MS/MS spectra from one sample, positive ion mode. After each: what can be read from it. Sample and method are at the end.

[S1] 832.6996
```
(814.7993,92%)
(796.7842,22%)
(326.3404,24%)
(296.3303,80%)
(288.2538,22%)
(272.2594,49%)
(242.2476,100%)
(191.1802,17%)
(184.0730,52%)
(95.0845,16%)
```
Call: Not annotated. Observed at 25.8 min.

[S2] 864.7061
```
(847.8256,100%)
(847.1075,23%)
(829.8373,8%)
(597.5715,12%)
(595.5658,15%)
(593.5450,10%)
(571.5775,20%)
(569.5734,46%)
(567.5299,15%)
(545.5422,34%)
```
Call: Ion formula probably C55H94NO6+. Observed at 25.8 min.

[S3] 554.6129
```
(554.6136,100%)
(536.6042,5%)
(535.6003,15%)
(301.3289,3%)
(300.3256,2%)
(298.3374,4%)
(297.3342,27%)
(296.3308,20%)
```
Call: Ion formula probably C37H78NO+. What was isolated is the M+2 isotope of that ion. Observed at 25.8 min.

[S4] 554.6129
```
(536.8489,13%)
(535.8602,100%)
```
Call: Ion formula probably C37H78NO+. What was isolated is the M+2 isotope of that ion. Observed at 25.8 min.

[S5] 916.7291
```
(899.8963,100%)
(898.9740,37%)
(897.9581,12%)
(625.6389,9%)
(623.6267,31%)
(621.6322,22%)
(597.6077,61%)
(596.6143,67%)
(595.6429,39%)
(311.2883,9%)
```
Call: Ion formula probably C59H96NO6+. What was isolated is the M+2 isotope of that ion. Observed at 25.8 min.

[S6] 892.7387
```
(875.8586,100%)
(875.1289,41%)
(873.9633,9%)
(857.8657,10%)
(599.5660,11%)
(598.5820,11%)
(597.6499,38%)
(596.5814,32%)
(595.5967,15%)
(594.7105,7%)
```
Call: Ion formula probably C57H98NO6+. This scan alone may not settle the call. Observed at 25.9 min.

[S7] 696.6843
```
(679.6787,33%)
(678.6757,100%) = C44H88NO3+ loss of H2O
(660.6653,25%) = C44H86NO2+ loss of 2 H2O
(454.4617,28%) = C29H60NO2+
(396.4196,24%) = C26H54NO+
(318.3001,28%) = C18H40NO3+
(300.2896,77%) = C18H38NO2+
(282.2790,77%) = C18H36NO+
(265.2531,19%) = C18H33O+
(264.2684,53%) = C18H34N+
```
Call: A weak lead: Cer 44:0;O3, C44H89NO4, [M+H]+. Estimated probability 0.64. Observed at 25.9 min.

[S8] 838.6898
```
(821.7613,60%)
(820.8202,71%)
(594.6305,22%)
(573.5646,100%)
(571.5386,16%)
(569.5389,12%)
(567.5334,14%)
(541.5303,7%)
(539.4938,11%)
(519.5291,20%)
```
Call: Ion formula probably C53H92NO6+. Observed at 25.9 min.

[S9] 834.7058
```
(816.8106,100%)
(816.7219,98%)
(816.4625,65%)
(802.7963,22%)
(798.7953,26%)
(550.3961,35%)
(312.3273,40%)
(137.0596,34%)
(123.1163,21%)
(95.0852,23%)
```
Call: By mass alone: 137.0596 C8H9O2+, 123.1163 C9H15+, 95.0852 C7H11+. Observed at 25.9 min.

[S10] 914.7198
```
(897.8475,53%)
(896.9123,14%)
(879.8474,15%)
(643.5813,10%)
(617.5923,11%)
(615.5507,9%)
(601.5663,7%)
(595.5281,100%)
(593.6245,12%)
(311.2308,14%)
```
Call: Ion formula probably C59H96NO6+. Observed at 25.9 min.

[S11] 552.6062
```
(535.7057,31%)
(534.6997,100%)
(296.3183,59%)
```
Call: Likely inorganic or metal-containing ion. This scan alone may not settle the call. Estimated probability 0.78. Observed at 25.9 min.

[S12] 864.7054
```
(847.7488,64%)
(829.8395,9%)
(601.6166,11%)
(599.6130,100%) = C42H79O+
(597.6003,4%)
(569.5571,19%)
(567.5704,8%) = C37H75O3+
(565.5592,22%) = C40H71N+•
(545.5547,8%)
(339.3961,3%)
```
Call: Ion formula probably C55H94NO6+. Estimated probability 0.74. Observed at 26.0 min.

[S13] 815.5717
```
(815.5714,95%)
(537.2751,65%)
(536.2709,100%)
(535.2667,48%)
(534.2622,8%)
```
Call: Ion formula probably C53H73N4O3+. What was isolated is the M+2 isotope of that ion. Observed at 26.0 min.

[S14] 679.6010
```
(679.6013,100%) = C46H79O3+ (precursor)
(473.3989,4%) = C31H53O3+
(423.3618,7%) = C30H47O+
(323.3302,6%) = C22H43O+
(287.2366,8%) = C20H31O+
(233.1894,8%) = C16H25O+
(191.1792,4%) = C14H23+
(189.1635,4%) = C14H21+
(177.1634,4%) = C13H21+
(135.1166,4%) = C10H15+
```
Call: Tentatively CCCCCCCCCCCCCCCC(=O)OC1CCC2(C)C(CCC3(C)C2C(=O)C=C2C4C(C)C(C)CCC4(C)CCC23C)C1(C)C or a related isomer (C46H78O3, [M+H]+). Estimated probability 0.51. Observed at 26.0 min.

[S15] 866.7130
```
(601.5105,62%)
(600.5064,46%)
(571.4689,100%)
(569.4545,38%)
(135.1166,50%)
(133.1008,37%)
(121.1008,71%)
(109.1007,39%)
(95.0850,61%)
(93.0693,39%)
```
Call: Ion formula probably C55H94NO6+. Observed at 26.1 min.

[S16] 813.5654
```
(797.8116,16%)
(796.8448,3%)
(569.5570,2%)
(547.5355,10%)
(545.5172,3%)
(543.5308,7%)
(536.3606,100%) = C36H46N3O+
(535.3676,86%) = C37H47N2O+
(534.3917,10%) = C35H52NO3+
(521.5391,4%)
```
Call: Likely formula C53H72N4O3 ([M+H]+, ion C53H73N4O3+). This scan alone may not settle the call. Estimated probability 0.77. Observed at 26.1 min.
Structure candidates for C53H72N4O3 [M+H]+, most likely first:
- C=CC1=C(C)C2=NC1=CC1=NC(=CC3=C(C)C4=C(O)CC(=C5NC(=C2)C(C)C5CCC(=O)OCC=C(C)CCCC(C)CCCC(C)CCCC(C)C)C4=N3)C(CC)=C1C, p=33%
- other, p=67%

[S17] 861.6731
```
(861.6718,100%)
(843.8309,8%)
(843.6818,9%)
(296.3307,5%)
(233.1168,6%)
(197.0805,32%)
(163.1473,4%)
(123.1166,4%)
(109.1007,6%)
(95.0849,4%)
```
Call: By mass alone: 163.1473 C12H19+, 123.1166 C9H15+, 109.1007 C8H13+, 95.0849 C7H11+. Observed at 26.1 min.

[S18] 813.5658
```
(813.5651,61%) = C53H73N4O3+ (precursor)
(535.2692,100%) = C33H35N4O3+
(534.2620,35%) = C33H34N4O3+•
```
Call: Likely formula C53H72N4O3 ([M+H]+, ion C53H73N4O3+). Likely class: Tetrapyrroles and derivatives. Estimated probability 0.83. Observed at 26.1 min.
Structure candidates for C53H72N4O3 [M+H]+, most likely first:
- C=CC1=C(C)C2=NC1=CC1=NC(=CC3=C(C)C4=C(O)CC(=C5NC(=C2)C(C)C5CCC(=O)OCC=C(C)CCCC(C)CCCC(C)CCCC(C)C)C4=N3)C(CC)=C1C, p=45%
- other, p=55%

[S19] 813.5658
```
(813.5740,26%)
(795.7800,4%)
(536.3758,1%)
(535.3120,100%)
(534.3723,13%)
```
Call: Ion formula probably C53H73N4O3+. This scan alone may not settle the call. Observed at 26.1 min.

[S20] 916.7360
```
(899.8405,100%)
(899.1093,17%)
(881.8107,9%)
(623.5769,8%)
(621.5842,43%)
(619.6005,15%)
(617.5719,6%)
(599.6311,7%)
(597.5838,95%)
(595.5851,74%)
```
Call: Ion formula probably C59H98NO6+. Observed at 26.2 min.

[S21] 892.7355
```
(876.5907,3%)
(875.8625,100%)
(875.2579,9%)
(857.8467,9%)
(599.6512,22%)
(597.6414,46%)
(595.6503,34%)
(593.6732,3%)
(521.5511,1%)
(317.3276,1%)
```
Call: Ion formula probably C57H98NO6+. Observed at 26.2 min.

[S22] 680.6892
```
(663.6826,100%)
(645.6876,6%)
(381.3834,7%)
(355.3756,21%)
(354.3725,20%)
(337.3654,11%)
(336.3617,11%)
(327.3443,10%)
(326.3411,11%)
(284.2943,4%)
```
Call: Composition C44H90NO3+; not identified further. Observed at 26.2 min.

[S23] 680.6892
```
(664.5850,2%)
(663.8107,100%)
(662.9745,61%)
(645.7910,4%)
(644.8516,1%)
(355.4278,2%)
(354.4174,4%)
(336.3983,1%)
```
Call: Likely inorganic or metal-containing ion. Estimated probability 0.65. Observed at 26.2 min.

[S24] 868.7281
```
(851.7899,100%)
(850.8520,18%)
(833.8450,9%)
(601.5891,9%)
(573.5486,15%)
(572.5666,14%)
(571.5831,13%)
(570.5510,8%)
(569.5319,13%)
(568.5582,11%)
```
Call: Ion formula probably C55H96NO6+. What was isolated is the M+2 isotope of that ion. Observed at 26.2 min.

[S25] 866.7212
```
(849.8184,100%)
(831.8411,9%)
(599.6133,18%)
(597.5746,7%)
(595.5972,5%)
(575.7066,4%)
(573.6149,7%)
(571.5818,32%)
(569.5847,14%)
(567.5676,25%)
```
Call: Ion formula probably C55H96NO6+. Much of the strong signal is not assigned to this ion. Observed at 26.2 min.

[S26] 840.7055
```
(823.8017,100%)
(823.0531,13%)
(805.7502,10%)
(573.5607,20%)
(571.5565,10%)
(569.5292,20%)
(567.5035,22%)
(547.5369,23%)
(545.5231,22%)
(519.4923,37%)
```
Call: Ion formula probably C53H94NO6+. Observed at 26.2 min.

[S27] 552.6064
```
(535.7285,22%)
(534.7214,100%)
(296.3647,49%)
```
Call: Likely inorganic or metal-containing ion. Estimated probability 0.80. Observed at 26.3 min.

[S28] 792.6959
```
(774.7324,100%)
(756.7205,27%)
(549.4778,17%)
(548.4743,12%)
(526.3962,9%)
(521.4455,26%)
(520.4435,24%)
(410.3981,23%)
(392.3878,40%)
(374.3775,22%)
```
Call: Neutral losses: HCl to 756.7205. Observed at 26.3 min.

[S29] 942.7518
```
(925.8408,48%)
(925.1157,9%)
(907.8336,4%)
(647.6000,10%) = C45H77NO+•
(645.5790,4%)
(623.5986,30%)
(621.5676,100%)
(597.6071,4%)
(337.2977,4%)
(335.2443,9%)
```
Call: Ion formula probably C61H100NO6+. Estimated probability 0.55. Observed at 26.3 min.

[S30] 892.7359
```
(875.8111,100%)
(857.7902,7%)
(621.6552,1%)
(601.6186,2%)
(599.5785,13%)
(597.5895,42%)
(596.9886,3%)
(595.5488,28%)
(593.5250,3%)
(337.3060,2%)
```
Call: Ion formula probably C57H98NO6+. Much of the strong signal is not assigned to this ion. Observed at 26.3 min.

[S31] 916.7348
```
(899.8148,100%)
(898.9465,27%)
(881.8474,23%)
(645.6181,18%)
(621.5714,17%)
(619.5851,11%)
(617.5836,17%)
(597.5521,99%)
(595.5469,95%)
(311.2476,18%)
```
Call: Ion formula probably C59H98NO6+. This scan alone may not settle the call. Observed at 26.3 min.

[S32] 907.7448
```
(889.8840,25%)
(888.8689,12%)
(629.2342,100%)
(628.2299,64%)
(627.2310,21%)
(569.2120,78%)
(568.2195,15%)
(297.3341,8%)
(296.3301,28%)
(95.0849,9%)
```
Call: Ion formula probably C57H99N2O6+. Another ion of the same compound would help confirm this. Much of the strong signal is not assigned to this ion. Observed at 26.3 min.

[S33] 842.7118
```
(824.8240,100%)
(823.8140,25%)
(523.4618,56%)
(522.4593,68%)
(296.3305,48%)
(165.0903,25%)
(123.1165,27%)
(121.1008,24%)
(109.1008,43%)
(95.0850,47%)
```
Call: Ion formula probably C53H94NO6+. What was isolated is the M+2 isotope of that ion. Estimated probability 0.64. Observed at 26.3 min.

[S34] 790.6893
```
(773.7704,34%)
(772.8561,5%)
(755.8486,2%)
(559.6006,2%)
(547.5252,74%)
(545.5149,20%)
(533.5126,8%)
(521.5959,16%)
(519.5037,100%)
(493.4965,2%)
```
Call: Composition C49H92NO6+; not identified further. This scan alone may not settle the call. Observed at 26.4 min.

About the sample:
Source given for the study: soil microbial community
Mass spectrometer: LTQ Orbitrap Velos Pro
Preparation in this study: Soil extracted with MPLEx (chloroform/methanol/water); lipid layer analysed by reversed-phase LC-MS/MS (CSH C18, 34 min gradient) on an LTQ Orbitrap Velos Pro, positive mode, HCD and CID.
Material: arid grassland soil
Time: 10 min after wet-up
Method: LC-MS/MS positive mode, reversed-phase lipidomics
Treatment: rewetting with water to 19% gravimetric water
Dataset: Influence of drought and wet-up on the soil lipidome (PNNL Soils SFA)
